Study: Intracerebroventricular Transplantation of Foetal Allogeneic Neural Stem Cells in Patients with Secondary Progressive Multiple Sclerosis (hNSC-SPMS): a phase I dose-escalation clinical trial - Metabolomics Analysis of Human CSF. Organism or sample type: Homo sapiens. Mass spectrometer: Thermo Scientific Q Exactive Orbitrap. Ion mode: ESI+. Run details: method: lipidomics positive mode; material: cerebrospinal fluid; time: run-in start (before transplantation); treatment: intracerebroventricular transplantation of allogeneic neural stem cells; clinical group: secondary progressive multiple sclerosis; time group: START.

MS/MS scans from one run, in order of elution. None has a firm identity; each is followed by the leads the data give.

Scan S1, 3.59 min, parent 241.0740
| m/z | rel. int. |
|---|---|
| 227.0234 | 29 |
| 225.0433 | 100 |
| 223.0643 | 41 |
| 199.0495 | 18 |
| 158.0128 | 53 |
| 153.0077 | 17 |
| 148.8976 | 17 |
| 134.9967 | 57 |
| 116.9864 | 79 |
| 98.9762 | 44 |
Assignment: Reads as siloxane background ion. The spectrum may be mixed.

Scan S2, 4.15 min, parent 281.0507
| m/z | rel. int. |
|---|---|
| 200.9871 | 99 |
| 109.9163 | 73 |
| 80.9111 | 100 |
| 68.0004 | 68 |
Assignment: Reads as inorganic or metal-containing ion.

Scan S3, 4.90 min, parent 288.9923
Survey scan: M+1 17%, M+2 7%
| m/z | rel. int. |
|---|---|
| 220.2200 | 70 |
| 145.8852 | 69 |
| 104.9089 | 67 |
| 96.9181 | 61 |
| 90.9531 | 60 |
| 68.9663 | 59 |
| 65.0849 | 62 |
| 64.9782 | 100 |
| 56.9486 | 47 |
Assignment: Reads as inorganic or metal-containing ion.
